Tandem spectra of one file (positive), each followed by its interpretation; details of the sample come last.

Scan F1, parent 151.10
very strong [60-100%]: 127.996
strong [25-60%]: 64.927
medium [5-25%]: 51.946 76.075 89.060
Formula: undetermined. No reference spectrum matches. Elutes at 707 s.

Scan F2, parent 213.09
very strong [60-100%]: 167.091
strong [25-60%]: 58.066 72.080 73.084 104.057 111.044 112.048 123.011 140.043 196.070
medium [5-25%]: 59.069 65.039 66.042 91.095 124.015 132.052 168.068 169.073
By mass alone: 111.044 C6H7O2+, 72.080 C4H10N+, 65.039 C5H5+, 58.066 C3H8N+. Formula: undetermined. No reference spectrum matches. Elutes at 744 s.

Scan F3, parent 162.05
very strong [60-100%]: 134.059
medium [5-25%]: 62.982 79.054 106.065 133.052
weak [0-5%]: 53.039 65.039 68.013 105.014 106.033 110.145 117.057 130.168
Formula: undetermined. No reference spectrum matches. Elutes at 756 s.

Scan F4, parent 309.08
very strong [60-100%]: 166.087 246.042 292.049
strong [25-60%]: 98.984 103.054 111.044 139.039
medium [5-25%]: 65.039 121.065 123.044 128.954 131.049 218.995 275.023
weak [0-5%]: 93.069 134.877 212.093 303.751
By mass alone: 139.039 C7H7O3+, 123.044 C7H7O2+, 111.044 C6H7O2+, 103.054 C8H7+, 65.039 C5H5+. Formula: undetermined. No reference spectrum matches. Elutes at 801 s.

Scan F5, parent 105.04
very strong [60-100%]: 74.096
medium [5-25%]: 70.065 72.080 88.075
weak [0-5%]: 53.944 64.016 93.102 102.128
Formula: undetermined. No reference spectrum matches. Elutes at 806 s.

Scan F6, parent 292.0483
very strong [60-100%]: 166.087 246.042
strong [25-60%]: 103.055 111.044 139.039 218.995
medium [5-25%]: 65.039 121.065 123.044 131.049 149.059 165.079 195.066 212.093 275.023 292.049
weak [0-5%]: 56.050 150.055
By mass alone: 139.039 C7H7O3+, 121.065 C8H9O+, 111.044 C6H7O2+, 103.055 C8H7+, 65.039 C5H5+. Formula: undetermined. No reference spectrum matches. Elutes at 811 s.

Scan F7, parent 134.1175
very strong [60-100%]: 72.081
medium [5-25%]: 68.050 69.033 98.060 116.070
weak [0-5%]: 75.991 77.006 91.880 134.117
By mass alone: 72.081 C4H10N+. Formula: undetermined. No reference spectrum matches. Elutes at 814 s.

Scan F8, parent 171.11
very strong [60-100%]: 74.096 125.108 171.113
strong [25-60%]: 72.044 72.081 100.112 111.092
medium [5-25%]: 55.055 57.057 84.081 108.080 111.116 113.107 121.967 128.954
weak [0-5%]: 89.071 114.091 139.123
By mass alone: 100.112 C6H14N+, 74.096 C4H12N+, 72.081 C4H10N+. Formula: undetermined. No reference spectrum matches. Elutes at 986 s.

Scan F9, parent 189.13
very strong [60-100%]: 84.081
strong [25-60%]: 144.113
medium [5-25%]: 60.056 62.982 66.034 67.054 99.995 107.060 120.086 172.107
Formula: undetermined. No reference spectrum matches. Elutes at 1166 s.

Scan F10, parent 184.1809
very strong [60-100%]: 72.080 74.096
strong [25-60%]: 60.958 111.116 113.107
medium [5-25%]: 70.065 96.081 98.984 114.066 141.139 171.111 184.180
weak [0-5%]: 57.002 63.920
By mass alone: 113.107 C6H13N2+, 111.116 C8H15+, 96.081 C6H10N+, 74.096 C4H12N+, 72.080 C4H10N+. Formula: undetermined. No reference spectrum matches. Elutes at 1271 s.

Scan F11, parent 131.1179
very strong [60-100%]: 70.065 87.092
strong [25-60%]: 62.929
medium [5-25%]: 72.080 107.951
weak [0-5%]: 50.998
By mass alone: 87.092 C4H11N2+, 72.080 C4H10N+, 70.065 C4H8N+. Possible markers: 70.065 (proline immonium). Formula: undetermined. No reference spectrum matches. Elutes at 1346 s.

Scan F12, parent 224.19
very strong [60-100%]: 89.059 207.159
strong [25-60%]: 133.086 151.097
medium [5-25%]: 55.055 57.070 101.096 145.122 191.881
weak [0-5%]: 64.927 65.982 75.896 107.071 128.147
Formula: undetermined. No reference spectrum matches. Elutes at 1392 s.

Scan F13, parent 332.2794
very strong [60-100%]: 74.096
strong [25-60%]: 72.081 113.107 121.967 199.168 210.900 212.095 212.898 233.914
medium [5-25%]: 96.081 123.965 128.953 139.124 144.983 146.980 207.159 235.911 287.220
By mass alone: 113.107 C6H13N2+, 96.081 C6H10N+, 74.096 C4H12N+, 72.081 C4H10N+. Formula: undetermined. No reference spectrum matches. Elutes at 1396 s.

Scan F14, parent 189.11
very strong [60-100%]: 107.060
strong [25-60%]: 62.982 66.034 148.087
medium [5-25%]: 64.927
By mass alone: 107.060 C6H7N2+, 66.034 C4H4N+. Formula: undetermined. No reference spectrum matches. Elutes at 1424 s.

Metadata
Species: Homo sapiens
Mass spectrometer: Q Exactive
Study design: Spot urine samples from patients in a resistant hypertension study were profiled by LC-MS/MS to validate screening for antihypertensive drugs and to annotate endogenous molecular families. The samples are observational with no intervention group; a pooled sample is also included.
Method: pHILIC, Q Exactive, positive mode MS/MS
Material: urine
Clinical group: resistant hypertension patients
Extract: chloroform/methanol/water (1:3:1)
Smoking: NonSmoker
Data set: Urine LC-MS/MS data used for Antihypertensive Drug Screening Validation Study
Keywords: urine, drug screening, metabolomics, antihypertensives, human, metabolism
